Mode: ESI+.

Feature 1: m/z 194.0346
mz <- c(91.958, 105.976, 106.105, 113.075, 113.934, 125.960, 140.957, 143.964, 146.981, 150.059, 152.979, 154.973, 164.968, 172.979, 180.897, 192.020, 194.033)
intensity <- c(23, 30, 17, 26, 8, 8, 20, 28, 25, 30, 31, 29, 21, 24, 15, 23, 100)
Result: Reads as inorganic or metal-containing ion. Confidence 0.65. It comes off at 600 s.

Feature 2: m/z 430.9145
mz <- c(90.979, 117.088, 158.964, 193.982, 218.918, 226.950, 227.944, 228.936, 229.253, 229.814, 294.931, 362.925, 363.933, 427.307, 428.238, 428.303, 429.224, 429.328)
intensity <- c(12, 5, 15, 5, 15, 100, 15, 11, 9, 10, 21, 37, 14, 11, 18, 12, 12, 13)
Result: Reads as inorganic or metal-containing ion. Confidence 0.65. It comes off at 544 s.

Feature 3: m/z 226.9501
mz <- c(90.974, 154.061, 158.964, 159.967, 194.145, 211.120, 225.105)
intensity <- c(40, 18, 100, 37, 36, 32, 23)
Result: Probably not a sample metabolite as such: salt cluster ion, C3HO4F3Na3+. This scan alone may not settle the call. Confidence 0.89. It comes off at 555 s.

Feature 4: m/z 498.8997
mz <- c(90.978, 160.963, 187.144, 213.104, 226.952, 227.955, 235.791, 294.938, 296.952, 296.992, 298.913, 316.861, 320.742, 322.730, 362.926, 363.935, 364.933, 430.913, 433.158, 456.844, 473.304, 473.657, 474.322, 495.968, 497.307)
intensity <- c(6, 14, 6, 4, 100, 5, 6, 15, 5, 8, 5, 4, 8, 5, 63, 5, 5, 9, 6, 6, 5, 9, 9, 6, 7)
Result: Reads as inorganic or metal-containing ion. Confidence 0.65. It comes off at 589 s.

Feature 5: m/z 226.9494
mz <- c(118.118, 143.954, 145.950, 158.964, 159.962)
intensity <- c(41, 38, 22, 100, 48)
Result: Reads as inorganic or metal-containing ion. Confidence 0.65. It comes off at 589 s.

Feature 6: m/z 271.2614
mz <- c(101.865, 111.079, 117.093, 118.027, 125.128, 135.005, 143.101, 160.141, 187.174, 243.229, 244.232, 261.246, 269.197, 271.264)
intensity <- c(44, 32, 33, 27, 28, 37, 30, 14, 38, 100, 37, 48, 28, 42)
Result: Tentative composition C17H35O2+. This scan alone may not settle the call. Some main peaks are unassigned, so the spectrum may be mixed. It comes off at 528 s.

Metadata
Organism or sample type: Homo sapiens
Mass spectrometer: maXis
Preparation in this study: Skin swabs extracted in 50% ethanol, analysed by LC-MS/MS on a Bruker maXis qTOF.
Sample: time: day 1; material: facial skin swab
Dataset: 3D molecular analysis of skin surface Time Course -man-Face. MS/MS Data
MassIVE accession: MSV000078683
